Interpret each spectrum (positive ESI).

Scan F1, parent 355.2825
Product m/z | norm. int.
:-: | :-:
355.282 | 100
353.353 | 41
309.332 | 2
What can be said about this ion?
Best ion formula, uncertain: C21H39O4+. A better scan would help confirm this. Eluted at 403 s.

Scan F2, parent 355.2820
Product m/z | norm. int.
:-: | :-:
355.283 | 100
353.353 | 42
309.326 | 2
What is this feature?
Ion formula C19H40NaO4+; adduct and structure open. This ion alone may not settle the call. Eluted at 404 s.

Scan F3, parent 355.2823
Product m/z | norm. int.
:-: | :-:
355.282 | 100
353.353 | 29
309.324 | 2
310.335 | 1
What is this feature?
Best ion formula, uncertain: C21H39O4+. A better scan would help confirm this. Eluted at 404 s.

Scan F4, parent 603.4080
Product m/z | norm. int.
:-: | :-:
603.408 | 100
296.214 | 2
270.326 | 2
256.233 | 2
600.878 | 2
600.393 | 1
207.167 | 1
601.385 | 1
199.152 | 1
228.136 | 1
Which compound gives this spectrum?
Best ion formula, uncertain: C30H60NaO10+. This ion alone may not settle the call. Eluted at 406 s.

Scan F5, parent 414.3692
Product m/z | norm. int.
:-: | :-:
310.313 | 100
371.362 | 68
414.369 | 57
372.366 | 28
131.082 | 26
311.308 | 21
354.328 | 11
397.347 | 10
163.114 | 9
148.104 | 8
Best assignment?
Ion formula C23H48N3O3+; adduct and structure open. A better scan would help confirm this. Eluted at 410 s.

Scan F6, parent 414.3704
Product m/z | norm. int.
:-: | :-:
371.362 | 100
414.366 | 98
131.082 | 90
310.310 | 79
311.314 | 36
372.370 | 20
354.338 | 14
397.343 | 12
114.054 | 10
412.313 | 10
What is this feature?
Precursor loses NH3 to 397.343. Ranked ion formulas (unconfirmed): C23H48N3O3+ 0.59. Top candidate: [M+H]+ of C23H47N3O3. If C23H48N3O3+: fragments: 397.343 C23H45N2O3+, 371.362 C22H47N2O2+, 310.310 C20H40NO+, 131.082 C5H11N2O2+, 114.054 C5H8NO2+. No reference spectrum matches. Eluted at 411 s.

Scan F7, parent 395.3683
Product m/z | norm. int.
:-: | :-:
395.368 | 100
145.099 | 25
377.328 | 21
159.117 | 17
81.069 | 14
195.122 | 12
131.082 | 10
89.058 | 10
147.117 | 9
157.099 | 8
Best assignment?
Ion formula C29H47+; adduct and structure open. A better scan would help confirm this. Eluted at 411 s.

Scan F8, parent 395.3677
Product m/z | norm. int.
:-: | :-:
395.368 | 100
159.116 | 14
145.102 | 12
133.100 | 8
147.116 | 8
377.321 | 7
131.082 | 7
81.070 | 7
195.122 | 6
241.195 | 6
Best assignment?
Ion C29H47+, likely [M+H-2H2O]+ of C29H50O2; structure open. Eluted at 411 s.

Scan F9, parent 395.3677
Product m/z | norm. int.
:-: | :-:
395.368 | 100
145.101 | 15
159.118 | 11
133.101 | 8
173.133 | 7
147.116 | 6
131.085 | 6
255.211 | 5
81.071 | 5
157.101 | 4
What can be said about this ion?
Ion formula C29H47+; adduct and structure open. A better scan would help confirm this. Eluted at 413 s.
Assigned peaks: 131.085 C10H11+ | 145.101 C11H13+ | 147.116 C11H15+ | 157.101 C12H13+ | 159.118 C12H15+ | 255.211 C19H27+ | 395.368 C29H47+ precursor

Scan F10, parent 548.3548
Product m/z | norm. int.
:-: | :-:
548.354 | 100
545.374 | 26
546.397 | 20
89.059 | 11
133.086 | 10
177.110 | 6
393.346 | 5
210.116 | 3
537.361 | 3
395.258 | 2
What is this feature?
Fragments with one fitting formula: 89.059 C4H9O2+. Formula: undetermined. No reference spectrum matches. Eluted at 413 s.

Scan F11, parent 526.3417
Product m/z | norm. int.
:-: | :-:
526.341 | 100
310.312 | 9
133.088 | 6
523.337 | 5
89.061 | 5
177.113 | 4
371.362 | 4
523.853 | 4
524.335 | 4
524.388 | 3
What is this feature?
Formula: undetermined. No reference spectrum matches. Eluted at 413 s.

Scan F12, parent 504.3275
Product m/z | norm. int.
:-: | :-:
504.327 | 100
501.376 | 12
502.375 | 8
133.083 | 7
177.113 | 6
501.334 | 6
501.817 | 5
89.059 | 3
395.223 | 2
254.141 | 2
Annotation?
Fragments with one fitting formula: 89.059 C4H9O2+. Formula: undetermined. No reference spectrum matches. Eluted at 414 s.

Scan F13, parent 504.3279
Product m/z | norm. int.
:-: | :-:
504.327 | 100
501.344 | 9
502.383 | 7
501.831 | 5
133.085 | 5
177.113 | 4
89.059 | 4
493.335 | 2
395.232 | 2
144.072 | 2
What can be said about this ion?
Fragments with one fitting formula: 89.059 C4H9O2+. Formula: undetermined. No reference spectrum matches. Eluted at 415 s.

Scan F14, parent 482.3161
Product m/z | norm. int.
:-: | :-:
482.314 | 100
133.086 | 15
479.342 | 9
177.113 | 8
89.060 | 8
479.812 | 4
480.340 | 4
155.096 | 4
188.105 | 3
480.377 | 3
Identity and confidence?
Fragments with one fitting formula: 89.060 C4H9O2+. Formula: undetermined. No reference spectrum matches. Eluted at 415 s.

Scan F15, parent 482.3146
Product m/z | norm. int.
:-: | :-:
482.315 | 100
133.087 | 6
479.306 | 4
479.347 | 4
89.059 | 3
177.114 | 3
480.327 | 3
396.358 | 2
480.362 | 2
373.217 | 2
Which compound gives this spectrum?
Fragments with one fitting formula: 89.059 C4H9O2+. Formula: undetermined. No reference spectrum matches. Eluted at 416 s.

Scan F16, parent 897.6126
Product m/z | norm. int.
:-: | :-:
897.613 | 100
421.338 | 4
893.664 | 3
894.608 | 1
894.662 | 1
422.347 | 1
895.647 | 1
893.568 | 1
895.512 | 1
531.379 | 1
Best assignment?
Best ion formula, uncertain: C44H90NaO16+. This ion alone may not settle the call. Eluted at 416 s.

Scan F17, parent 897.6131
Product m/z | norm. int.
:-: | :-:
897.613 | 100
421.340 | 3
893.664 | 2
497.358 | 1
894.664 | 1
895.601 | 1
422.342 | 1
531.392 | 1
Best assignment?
Best ion formula, uncertain: C44H90NaO16+. This ion alone may not settle the call. Eluted at 417 s.

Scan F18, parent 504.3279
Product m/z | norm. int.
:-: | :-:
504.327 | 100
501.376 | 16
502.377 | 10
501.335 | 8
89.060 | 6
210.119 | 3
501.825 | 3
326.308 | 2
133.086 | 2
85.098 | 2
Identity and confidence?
Fragments with one fitting formula: 89.060 C4H9O2+. Formula: undetermined. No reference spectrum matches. Eluted at 417 s.

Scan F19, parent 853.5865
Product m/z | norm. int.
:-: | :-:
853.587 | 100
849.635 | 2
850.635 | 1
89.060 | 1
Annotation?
Best ion formula, uncertain: C42H86NaO15+. This ion alone may not settle the call. Eluted at 417 s.

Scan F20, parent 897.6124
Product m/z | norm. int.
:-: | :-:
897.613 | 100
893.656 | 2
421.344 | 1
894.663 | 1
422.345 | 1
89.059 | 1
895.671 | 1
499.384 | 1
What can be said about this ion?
Best ion formula, uncertain: C44H90NaO16+. This ion alone may not settle the call. Eluted at 417 s.

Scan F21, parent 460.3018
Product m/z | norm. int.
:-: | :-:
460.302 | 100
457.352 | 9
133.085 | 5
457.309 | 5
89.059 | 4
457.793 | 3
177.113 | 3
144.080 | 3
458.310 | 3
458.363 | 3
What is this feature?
Fragments with one fitting formula: 144.080 C10H10N+, 89.059 C4H9O2+. Formula: undetermined. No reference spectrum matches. Eluted at 418 s.

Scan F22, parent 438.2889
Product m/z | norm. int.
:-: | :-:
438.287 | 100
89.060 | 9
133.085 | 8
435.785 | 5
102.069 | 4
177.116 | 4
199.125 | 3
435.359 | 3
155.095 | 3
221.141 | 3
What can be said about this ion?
Formula: undetermined. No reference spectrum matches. Eluted at 418 s.

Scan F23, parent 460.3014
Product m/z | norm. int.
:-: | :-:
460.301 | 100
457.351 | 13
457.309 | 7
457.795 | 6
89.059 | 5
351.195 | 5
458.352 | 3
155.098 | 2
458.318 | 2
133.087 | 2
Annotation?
Fragments with one fitting formula: 89.059 C4H9O2+. Formula: undetermined. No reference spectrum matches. Eluted at 419 s.

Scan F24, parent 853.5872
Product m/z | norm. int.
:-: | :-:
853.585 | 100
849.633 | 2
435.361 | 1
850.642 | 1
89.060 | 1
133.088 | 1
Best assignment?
Best ion formula, uncertain: C42H86NaO15+. This ion alone may not settle the call. Eluted at 419 s.

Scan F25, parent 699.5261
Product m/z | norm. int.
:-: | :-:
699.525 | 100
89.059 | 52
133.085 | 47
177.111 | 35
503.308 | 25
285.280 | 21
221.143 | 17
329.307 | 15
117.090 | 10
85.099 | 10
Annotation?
Ion C36H75O12+, likely [M+H]+ of C36H74O12; structure open. A better scan would help confirm this. Eluted at 421 s.
Assigned peaks: 89.059 C4H9O2+ | 117.090 C6H13O2+ | 699.525 C36H75O12+ precursor
Chance of each structure for C36H74O12 [M+H]+: CCCCCCCCCCCCCCOCCOCCOCCOCCOCCOCCOCCOCCOCCOCCOCCO 10% | CCCCCCCCCCCCOCCCCOCCOCCOCCOCCOCCOCCOCCOCCOCCOCCO 3% | not listed 87%

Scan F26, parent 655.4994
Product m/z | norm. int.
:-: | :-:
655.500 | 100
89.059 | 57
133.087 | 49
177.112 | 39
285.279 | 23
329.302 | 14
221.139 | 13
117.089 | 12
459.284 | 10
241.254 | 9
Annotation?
Best ion formula, uncertain: C34H71O11+. A better scan would help confirm this. Eluted at 422 s.
Assigned peaks: 89.059 C4H9O2+ | 221.139 C10H21O5+ | 285.279 C18H37O2+ | 655.500 C34H71O11+ precursor
Chance of each structure for C34H70O11 [M+H]+: CCCCCCCCCCCCCCOCCOCCOCCOCCOCCOCCOCCOCCOCCOCCO 27% | not listed 73%

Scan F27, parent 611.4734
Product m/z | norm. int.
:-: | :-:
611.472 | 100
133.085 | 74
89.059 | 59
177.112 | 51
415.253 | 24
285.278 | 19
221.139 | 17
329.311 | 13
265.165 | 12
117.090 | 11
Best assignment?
Likely CCCCCCCCCCCCCCOCCOCCOCCOCCOCCOCCOCCOCCOCCO or a close isomer (C32H66O10, [M+H]+). Eluted at 424 s.
Assigned peaks: 89.059 C4H9O2+ | 117.090 C6H13O2+ | 265.165 C12H25O6+ | 285.278 C18H37O2+ | 415.253 C18H39O10+ | 611.472 C32H67O10+ precursor
Chance of each structure for C32H66O10 [M+H]+: CCCCCCCCCCCCCCOCCOCCOCCOCCOCCOCCOCCOCCOCCO 72% | not listed 28%

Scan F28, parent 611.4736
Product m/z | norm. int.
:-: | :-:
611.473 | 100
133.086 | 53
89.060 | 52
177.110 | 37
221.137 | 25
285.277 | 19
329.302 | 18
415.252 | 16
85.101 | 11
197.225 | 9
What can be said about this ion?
Likely CCCCCCCCCCCCCCOCCOCCOCCOCCOCCOCCOCCOCCOCCO or a close isomer (C32H66O10, [M+H]+). Eluted at 425 s.
Assigned peaks: 85.101 C6H13+ | 89.060 C4H9O2+ | 197.225 C14H29+ | 285.277 C18H37O2+ | 415.252 C18H39O10+ | 611.473 C32H67O10+ precursor
Chance of each structure for C32H66O10 [M+H]+: CCCCCCCCCCCCCCOCCOCCOCCOCCOCCOCCOCCOCCOCCO 71% | not listed 29%

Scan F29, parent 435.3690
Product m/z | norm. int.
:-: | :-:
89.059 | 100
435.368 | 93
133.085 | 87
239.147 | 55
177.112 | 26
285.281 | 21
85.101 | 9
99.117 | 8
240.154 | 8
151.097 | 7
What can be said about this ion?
Ion C24H51O6+, likely [M+H]+ of C24H50O6; structure open. A better scan would help confirm this. Eluted at 431 s.
Assigned peaks: 85.101 C6H13+ | 99.117 C7H15+ | 151.097 C6H15O4+ | 435.368 C24H51O6+ precursor
Chance of each structure for C24H50O6 [M+H]+: CCCCCCCCCCCCCCOCCOCCOCCOCCOCCO 34% | CCCCCCCOCCOCCOCCOCCOCCOCCCCCCC 16% | CCCCCCCCOCCOCCOCCOCCOCCOCCCCCC 6% | not listed 44%

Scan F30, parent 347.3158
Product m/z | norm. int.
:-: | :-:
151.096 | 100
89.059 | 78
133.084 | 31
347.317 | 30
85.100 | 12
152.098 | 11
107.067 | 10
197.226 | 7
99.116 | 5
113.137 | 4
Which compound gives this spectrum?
Ion C20H43O4+, likely [M+H]+ of C20H42O4; structure open. A better scan would help confirm this. Eluted at 431 s.
Assigned peaks: 85.100 C6H13+ | 99.116 C7H15+ | 151.096 C6H15O4+ | 197.226 C14H29+ | 347.317 C20H43O4+ precursor
Chance of each structure for C20H42O4 [M+H]+: 2-[2-(2-tetradecoxyethoxy)ethoxy]ethanol, CCCCCCCCCCCCCCOCCOCCOCCO 34% | 2-[2-(2-tetradecan-5-yloxyethoxy)ethoxy]ethanol, CCCCCCCCCC(CCCC)OCCOCCOCCO 3% | not listed 63%

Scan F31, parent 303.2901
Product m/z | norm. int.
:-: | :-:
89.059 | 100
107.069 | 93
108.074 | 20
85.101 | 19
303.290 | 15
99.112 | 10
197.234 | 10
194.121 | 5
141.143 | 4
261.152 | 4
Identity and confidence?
Best ion formula, uncertain: C18H39O3+. A better scan would help confirm this. Eluted at 431 s.

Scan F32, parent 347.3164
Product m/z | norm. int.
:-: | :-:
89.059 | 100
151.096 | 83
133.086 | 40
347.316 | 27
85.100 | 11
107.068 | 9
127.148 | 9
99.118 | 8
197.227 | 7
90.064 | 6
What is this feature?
Ion C20H43O4+, likely [M+H]+ of C20H42O4; structure open. A better scan would help confirm this. Eluted at 432 s.
Assigned peaks: 85.100 C6H13+ | 127.148 C9H19+ | 151.096 C6H15O4+ | 197.227 C14H29+ | 347.316 C20H43O4+ precursor
Chance of each structure for C20H42O4 [M+H]+: 2-[2-(2-tetradecoxyethoxy)ethoxy]ethanol, CCCCCCCCCCCCCCOCCOCCOCCO 35% | 1-[2-[2-(2-hexoxyethoxy)ethoxy]ethoxy]octane, CCCCCCCCOCCOCCOCCOCCCCCC 3% | not listed 62%

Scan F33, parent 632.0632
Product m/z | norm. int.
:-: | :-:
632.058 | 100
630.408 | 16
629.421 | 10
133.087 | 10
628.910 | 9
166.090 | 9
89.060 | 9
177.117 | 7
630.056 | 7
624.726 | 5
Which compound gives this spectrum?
Fragments with one fitting formula: 89.060 C4H9O2+. Formula: undetermined. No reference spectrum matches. Eluted at 432 s.

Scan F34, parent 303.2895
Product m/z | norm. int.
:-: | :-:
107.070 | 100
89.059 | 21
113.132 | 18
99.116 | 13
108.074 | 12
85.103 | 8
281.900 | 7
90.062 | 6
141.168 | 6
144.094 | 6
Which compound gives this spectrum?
Best ion formula, uncertain: C18H39O3+. A better scan would help confirm this. Eluted at 433 s.
Assigned peaks: 99.116 C7H15+ | 107.070 C4H11O3+ | 113.132 C8H17+
Chance of each structure for C18H38O3 [M+H]+: 2-(2-tetradecoxyethoxy)ethanol, CCCCCCCCCCCCCCOCCOCCO 10% | 2-methoxy-3-tetradecoxypropan-1-ol, CCCCCCCCCCCCCCOCC(CO)OC 6% | 2-(2-tetradecan-4-yloxyethoxy)ethanol, CCCCCCCCCCC(CCC)OCCOCCO 5% | 2-(2-tetradecan-7-yloxyethoxy)ethanol, CCCCCCCC(CCCCCC)OCCOCCO 3% | 2-[2-(8-ethyldodecan-6-yloxy)ethoxy]ethanol, CCCCCC(CC(CC)CCCC)OCCOCCO 3% | not listed 73%
